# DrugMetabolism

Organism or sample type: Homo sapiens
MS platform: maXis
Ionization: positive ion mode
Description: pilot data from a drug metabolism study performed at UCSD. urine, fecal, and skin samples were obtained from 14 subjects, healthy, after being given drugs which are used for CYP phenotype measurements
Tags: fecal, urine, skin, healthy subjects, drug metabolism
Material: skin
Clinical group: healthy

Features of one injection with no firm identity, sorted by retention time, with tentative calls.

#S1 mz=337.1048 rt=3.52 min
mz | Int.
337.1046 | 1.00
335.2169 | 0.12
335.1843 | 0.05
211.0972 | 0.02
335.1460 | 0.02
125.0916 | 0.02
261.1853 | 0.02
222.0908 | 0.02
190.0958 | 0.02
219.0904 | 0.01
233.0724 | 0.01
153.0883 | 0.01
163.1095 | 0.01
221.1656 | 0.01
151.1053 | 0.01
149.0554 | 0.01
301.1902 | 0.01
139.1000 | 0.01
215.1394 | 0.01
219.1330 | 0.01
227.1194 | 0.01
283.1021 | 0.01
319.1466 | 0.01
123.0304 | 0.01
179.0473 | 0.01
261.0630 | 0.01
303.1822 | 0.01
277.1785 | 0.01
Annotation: Ion formula probably C18H18NaO5+. Another ion of the same compound would help confirm this.

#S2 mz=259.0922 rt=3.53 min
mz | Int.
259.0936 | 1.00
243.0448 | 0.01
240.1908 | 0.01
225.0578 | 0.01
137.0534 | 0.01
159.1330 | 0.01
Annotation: Ion formula probably C13H16NaO4+. This scan alone may not settle the call.

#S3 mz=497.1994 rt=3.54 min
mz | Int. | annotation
259.0923 | 1.00 | C13H16NaO4+
497.1985 | 0.43 | C22H34NaO11+ precursor
261.1079 | 0.42 | C13H18NaO4+
437.1781 | 0.13 | 
260.0991 | 0.11 | 
377.1580 | 0.08 | 
262.1121 | 0.04 | 
438.1779 | 0.04 | 
495.2875 | 0.03 | 
495.1964 | 0.03 | 
147.0766 | 0.03 | 
317.1291 | 0.03 | 
235.1300 | 0.03 | 
175.1008 | 0.02 | 
494.2907 | 0.02 | 
477.2821 | 0.02 | 
495.2481 | 0.02 | 
123.0756 | 0.02 | 
260.0707 | 0.02 | 
291.2139 | 0.02 | 
318.1355 | 0.02 | 
133.0967 | 0.01 | 
144.0761 | 0.01 | 
265.1026 | 0.01 | 
281.1998 | 0.01 | 
189.1055 | 0.01 | 
207.0363 | 0.01 | 
329.1526 | 0.01 | 
Annotation: Ion formula probably C22H34NaO11+. This scan alone may not settle the call.

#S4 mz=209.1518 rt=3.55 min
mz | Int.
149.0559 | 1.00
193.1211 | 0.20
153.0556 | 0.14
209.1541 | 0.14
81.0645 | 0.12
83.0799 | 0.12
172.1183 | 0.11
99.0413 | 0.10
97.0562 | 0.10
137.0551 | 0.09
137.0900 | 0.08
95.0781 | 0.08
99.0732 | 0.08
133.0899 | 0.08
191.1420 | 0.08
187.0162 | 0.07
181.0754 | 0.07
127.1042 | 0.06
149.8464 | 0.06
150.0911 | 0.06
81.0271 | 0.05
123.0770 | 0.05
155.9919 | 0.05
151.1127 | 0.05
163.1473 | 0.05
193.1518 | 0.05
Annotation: Ion formula probably C13H21O2+. This scan alone may not settle the call. Much of the strong signal is not assigned to this ion.

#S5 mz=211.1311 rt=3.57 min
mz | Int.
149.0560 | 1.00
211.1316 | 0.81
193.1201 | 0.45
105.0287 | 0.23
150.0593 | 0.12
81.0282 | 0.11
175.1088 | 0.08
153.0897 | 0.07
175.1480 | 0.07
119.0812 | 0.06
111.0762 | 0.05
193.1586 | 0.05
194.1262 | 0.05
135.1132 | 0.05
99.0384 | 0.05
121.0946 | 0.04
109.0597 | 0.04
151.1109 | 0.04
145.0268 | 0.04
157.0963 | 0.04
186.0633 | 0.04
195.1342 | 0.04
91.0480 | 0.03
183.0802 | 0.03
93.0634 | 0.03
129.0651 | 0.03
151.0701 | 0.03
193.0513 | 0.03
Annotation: The ion is C12H19O3+. This scan alone may not settle the call. Much of the strong signal is not assigned to this ion.

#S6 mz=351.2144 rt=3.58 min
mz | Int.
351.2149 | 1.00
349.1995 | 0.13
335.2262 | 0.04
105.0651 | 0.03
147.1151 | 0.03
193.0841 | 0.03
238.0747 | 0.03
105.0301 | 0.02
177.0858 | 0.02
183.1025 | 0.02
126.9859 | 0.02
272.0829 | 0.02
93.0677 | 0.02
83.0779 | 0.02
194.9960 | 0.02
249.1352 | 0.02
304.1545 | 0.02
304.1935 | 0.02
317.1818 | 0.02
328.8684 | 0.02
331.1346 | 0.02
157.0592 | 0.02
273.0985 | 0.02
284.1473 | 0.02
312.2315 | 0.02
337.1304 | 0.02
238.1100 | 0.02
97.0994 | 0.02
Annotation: Ion formula probably C20H31O5+. This scan alone may not settle the call.

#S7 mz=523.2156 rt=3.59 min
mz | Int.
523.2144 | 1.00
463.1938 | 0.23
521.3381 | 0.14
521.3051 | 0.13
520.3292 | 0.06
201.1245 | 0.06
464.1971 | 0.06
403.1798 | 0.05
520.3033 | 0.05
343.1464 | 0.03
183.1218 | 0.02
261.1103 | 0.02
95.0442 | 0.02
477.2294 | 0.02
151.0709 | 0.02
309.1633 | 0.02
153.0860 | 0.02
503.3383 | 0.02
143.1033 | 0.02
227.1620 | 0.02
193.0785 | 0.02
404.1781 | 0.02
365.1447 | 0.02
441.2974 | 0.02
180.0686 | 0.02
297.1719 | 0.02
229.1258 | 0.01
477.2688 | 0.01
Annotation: Ion formula probably C24H36NaO11+. This scan alone may not settle the call.

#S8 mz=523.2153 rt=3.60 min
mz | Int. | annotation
523.2163 | 1.00 | C24H36NaO11+ precursor
463.1951 | 0.18 | 
521.3074 | 0.08 | 
521.3453 | 0.07 | 
403.1740 | 0.06 | 
464.1940 | 0.04 | 
201.1253 | 0.03 | 
520.2889 | 0.02 | 
283.1341 | 0.02 | C18H19O3+
521.2656 | 0.02 | 
521.2328 | 0.02 | 
520.3169 | 0.02 | 
183.1136 | 0.02 | 
123.0366 | 0.02 | 
520.3578 | 0.02 | 
261.1073 | 0.02 | C13H18NaO4+
243.1711 | 0.01 | 
365.1915 | 0.01 | 
393.1974 | 0.01 | 
403.2188 | 0.01 | 
262.1523 | 0.01 | 
364.4395 | 0.01 | 
173.1333 | 0.01 | C13H17+
293.1741 | 0.01 | 
261.1835 | 0.01 | 
301.0968 | 0.01 | 
505.2331 | 0.01 | 
213.1070 | 0.01 | C9H18NaO4+
Annotation: Ion formula probably C24H36NaO11+. This scan alone may not settle the call.

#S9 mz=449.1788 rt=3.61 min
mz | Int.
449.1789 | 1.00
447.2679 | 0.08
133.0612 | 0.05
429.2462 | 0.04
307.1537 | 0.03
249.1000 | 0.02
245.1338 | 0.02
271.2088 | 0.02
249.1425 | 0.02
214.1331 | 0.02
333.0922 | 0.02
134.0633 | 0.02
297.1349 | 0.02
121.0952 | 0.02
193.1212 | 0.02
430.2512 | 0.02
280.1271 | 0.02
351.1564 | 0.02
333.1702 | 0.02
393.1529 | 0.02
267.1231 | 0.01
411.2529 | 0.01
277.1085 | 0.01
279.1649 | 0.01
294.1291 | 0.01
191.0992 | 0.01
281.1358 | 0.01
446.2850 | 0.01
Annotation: Small ions: 121.0952 C4H13N2O2+. No formula scored well. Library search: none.

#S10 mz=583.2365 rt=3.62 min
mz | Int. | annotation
583.2365 | 1.00 | C26H40NaO13+ precursor
523.2150 | 0.16 | 
463.1937 | 0.05 | 
524.2194 | 0.05 | 
580.3561 | 0.04 | 
581.3562 | 0.04 | 
581.3116 | 0.03 | 
403.1735 | 0.03 | C20H28NaO7+
345.1305 | 0.02 | C17H22NaO6+
343.1561 | 0.02 | C13H27O10+
283.1285 | 0.02 | C16H20NaO3+
201.1266 | 0.02 | C14H17O+
464.2024 | 0.02 | 
261.1441 | 0.01 | C14H22NaO3+
581.4138 | 0.01 | 
580.2988 | 0.01 | 
233.0753 | 0.01 | C11H14NaO4+
344.1471 | 0.01 | 
285.0160 | 0.01 | 
375.1764 | 0.01 | 
219.1367 | 0.01 | 
181.0766 | 0.01 | 
183.1160 | 0.01 | C14H15+
405.2087 | 0.01 | 
465.2143 | 0.01 | C24H33O9+
479.1891 | 0.01 | 
267.1583 | 0.01 | 
579.3585 | 0.01 | 
Annotation: Ion formula probably C26H40NaO13+. This scan alone may not settle the call.

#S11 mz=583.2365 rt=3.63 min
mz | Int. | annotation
583.2357 | 1.00 | C26H40NaO13+ precursor
523.2139 | 0.23 | 
463.1938 | 0.09 | 
524.2201 | 0.07 | 
403.1711 | 0.05 | C20H28NaO7+
201.1270 | 0.05 | C14H17O+
464.1978 | 0.04 | 
581.3350 | 0.04 | 
580.3439 | 0.04 | 
581.3670 | 0.03 | 
343.1505 | 0.03 | C18H24NaO5+
143.0820 | 0.02 | 
525.2310 | 0.02 | 
261.1099 | 0.02 | 
404.1777 | 0.01 | 
337.1052 | 0.01 | 
338.1129 | 0.01 | 
283.1265 | 0.01 | C16H20NaO3+
341.1942 | 0.01 | 
267.1552 | 0.01 | 
245.1179 | 0.01 | C15H17O3+
262.1438 | 0.01 | 
279.1643 | 0.01 | 
261.1476 | 0.01 | 
581.2285 | 0.01 | 
223.1054 | 0.01 | 
347.1761 | 0.01 | 
202.1226 | 0.01 | 
Annotation: Ion formula probably C26H40NaO13+.

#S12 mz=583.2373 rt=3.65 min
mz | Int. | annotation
583.2375 | 1.00 | C26H40NaO13+ precursor
523.2128 | 0.25 | C24H36NaO11+
463.1944 | 0.14 | 
581.3615 | 0.09 | 
581.2862 | 0.08 | 
403.1750 | 0.06 | C20H28NaO7+
580.3416 | 0.04 | 
464.1984 | 0.04 | 
524.2131 | 0.04 | 
261.1485 | 0.04 | C16H21O3+
195.1324 | 0.04 | 
267.1503 | 0.03 | 
261.1121 | 0.03 | C15H17O4+
343.1506 | 0.03 | C18H24NaO5+
581.2171 | 0.03 | 
523.1605 | 0.03 | 
549.3100 | 0.02 | 
202.1329 | 0.02 | 
243.0573 | 0.02 | 
303.1224 | 0.02 | C17H19O5+
183.1179 | 0.02 | C14H15+
353.1826 | 0.02 | 
133.0802 | 0.02 | 
229.0694 | 0.02 | 
347.1815 | 0.02 | 
503.2473 | 0.02 | 
523.2677 | 0.02 | 
567.3557 | 0.02 | 
Annotation: Ion formula probably C26H40NaO13+. This scan alone may not settle the call.

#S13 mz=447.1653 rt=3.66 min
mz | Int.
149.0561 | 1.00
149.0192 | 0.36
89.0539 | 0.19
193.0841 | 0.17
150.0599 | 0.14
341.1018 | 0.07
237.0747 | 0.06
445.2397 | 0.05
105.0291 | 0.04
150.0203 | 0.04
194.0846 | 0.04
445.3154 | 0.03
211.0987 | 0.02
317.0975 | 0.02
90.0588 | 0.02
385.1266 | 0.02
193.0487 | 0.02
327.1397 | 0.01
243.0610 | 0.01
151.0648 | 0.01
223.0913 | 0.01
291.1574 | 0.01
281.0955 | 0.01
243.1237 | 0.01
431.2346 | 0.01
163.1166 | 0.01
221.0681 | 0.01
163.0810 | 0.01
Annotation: Ion formula probably C23H27O9+. This scan alone may not settle the call. Much of the strong signal is not assigned to this ion.

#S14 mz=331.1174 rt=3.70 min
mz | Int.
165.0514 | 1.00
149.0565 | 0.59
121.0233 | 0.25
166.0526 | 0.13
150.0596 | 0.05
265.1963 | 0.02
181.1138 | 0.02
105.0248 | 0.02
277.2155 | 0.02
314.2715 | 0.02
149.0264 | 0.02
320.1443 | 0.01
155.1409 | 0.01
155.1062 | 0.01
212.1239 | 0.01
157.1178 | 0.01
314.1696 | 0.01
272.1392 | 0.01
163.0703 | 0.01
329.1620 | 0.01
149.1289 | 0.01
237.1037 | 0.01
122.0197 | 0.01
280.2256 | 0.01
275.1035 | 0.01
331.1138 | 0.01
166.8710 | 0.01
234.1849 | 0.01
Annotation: The ion is C18H19O6+. This scan alone may not settle the call. Much of the strong signal is not assigned to this ion.

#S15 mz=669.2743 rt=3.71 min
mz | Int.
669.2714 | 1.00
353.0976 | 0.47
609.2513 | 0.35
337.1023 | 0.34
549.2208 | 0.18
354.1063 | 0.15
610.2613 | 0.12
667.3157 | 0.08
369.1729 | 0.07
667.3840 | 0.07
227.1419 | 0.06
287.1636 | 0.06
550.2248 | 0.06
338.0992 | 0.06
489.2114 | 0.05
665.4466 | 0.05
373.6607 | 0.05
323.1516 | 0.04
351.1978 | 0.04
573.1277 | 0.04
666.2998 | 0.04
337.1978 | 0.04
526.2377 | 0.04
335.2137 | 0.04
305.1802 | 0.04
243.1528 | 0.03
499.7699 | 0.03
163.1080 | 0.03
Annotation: Mass differences fit C2H4O2 to 609.2513, C6H12O6 to 489.2114. Formula candidates: C32H45O15+ (score 0.24, explains 75%). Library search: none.
